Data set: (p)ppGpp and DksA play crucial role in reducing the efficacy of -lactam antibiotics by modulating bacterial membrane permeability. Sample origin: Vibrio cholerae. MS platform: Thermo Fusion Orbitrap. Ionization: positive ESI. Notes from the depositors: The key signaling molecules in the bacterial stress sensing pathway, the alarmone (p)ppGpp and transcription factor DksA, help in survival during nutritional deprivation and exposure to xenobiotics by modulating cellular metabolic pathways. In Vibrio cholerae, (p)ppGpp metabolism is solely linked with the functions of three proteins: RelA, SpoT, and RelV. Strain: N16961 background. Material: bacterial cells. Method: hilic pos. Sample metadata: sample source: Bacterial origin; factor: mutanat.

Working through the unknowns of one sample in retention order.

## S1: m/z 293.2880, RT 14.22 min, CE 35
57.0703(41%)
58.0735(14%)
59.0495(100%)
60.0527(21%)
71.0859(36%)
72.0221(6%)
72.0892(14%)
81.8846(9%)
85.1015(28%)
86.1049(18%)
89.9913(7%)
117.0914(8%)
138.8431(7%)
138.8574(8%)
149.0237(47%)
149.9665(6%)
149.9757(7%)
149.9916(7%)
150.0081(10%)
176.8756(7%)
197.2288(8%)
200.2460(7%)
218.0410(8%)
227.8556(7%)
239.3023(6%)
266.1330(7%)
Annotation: Ion C16H38NO3+, likely [M+NH4]+ of C16H34O3; structure open. The selected precursor is its M+1 isotope peak. Estimated probability 0.89.

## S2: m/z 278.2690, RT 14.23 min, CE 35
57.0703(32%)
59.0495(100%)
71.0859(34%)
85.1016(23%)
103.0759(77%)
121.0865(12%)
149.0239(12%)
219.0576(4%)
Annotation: [M+NH4]+ of C15H32O3; a weak lead is 1-[2-(2-methoxyethoxy)ethoxy]decane, CCCCCCCCCCOCCOCCOC or something close to it. Class: Organooxygen compounds. Estimated probability 0.52.
Chance of each structure for C15H32O3 [M+NH4]+: 1-[2-(2-methoxyethoxy)ethoxy]decane, CCCCCCCCCCOCCOCCOC (52%); 2-(1-decoxypropan-2-yloxy)ethanol, CCCCCCCCCCOCC(C)OCCO (4%); other (44%)
Annotated peaks: 57.0703 = C4H9+; 59.0495 = C3H7O+; 71.0859 = C5H11+; 85.1016 = C6H13+; 103.0759 = C5H11O2+; 121.0865 = C5H13O3+

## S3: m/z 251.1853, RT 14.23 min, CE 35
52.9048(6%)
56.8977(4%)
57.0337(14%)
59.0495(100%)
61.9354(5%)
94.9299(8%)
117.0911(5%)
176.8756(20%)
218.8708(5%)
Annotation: Tentative composition C12H27O5+. Another ion of the same compound would help confirm this. Estimated probability 0.84.
Annotated peaks: 57.0337 = C3H5O+; 59.0495 = C3H7O+; 117.0911 = C6H13O2+

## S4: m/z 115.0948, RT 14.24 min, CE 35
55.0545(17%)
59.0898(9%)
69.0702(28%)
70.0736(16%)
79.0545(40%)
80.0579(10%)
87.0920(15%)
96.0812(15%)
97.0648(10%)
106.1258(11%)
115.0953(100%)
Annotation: Tentatively Caprolactam, OC1=NCCCCC1 (C6H11NO, [M+H]+). The selected precursor is its M+1 isotope peak. Estimated probability 0.68. The spectrum may be mixed.

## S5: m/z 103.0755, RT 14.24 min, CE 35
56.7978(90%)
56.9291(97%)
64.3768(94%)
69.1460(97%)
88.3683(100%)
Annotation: Ion formula C5H11O2+; adduct and structure open. A better scan would help confirm this. Some main peaks are unassigned, so the spectrum may be mixed.

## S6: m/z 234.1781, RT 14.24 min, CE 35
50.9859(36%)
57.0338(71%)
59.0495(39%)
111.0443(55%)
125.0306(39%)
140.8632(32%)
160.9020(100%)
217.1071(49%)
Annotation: Tentative composition C12H25O4+. The selected precursor is its M+1 isotope peak.

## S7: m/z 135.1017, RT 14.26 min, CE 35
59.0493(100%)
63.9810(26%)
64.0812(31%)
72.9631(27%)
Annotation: Ion C6H15O3+, likely [M+H]+ of C6H14O3; structure open. Estimated probability 0.83.
Chance of each structure for C6H14O3 [M+H]+: 1,2,6-Hexanetriol, OCCCCC(O)CO (35%); Diglyme, COCCOCCOC (13%); poly(propylene glycol) macromolecule, CC(O)COC(C)CO (6%); other (46%)
Annotated peaks: 59.0493 = C3H7O+ (loss of C3H8O2)

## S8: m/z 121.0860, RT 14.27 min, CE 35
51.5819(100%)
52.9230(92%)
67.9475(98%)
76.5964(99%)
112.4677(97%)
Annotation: Tentative composition C5H13O3+. Another ion of the same compound would help confirm this. Some main peaks are unassigned, so the spectrum may be mixed.

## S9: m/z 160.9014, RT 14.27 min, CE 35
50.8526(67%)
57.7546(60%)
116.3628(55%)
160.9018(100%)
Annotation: Reads as inorganic or metal-containing ion. A better scan would help confirm this. Estimated probability 0.78.

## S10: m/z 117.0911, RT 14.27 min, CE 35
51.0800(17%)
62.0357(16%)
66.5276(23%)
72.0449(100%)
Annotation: Ion C6H13O2+, likely [M+H]+ of C6H12O2; structure open. Some main peaks are unassigned, so the spectrum may be mixed.

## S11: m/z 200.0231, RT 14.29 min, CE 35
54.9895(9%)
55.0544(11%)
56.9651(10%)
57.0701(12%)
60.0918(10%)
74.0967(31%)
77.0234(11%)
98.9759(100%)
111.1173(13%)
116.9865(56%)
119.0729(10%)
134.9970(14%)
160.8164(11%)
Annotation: Reads as inorganic or metal-containing ion. Estimated probability 0.80.

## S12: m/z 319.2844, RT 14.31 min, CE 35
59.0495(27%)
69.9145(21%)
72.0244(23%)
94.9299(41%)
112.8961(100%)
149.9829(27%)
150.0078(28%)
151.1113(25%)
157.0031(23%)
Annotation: Tentative composition C18H39O4+. Another ion of the same compound would help confirm this. Some main peaks are unassigned, so the spectrum may be mixed. The spectrum may be mixed.

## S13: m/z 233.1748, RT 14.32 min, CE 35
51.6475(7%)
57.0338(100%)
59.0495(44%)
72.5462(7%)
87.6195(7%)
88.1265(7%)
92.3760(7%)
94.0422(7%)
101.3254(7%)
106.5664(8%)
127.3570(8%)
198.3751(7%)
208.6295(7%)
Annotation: Ion formula C12H25O4+; adduct and structure open. Estimated probability 0.97.
Annotated peaks: 57.0338 = C3H5O+; 59.0495 = C3H7O+

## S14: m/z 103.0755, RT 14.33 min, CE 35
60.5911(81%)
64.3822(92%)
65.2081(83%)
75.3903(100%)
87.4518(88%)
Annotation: Ion formula C5H11O2+; adduct and structure open. A better scan would help confirm this. Some main peaks are unassigned, so the spectrum may be mixed.

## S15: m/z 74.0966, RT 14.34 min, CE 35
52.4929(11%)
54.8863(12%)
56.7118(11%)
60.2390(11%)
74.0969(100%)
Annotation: Tentative composition C4H12N+. A better scan would help confirm this.

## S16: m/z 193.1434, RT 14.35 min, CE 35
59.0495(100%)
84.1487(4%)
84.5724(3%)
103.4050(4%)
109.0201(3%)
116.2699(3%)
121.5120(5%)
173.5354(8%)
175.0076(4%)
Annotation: Ion formula C9H21O4+; adduct and structure open. Estimated probability 0.97.
Annotated peaks: 59.0495 = C3H7O+
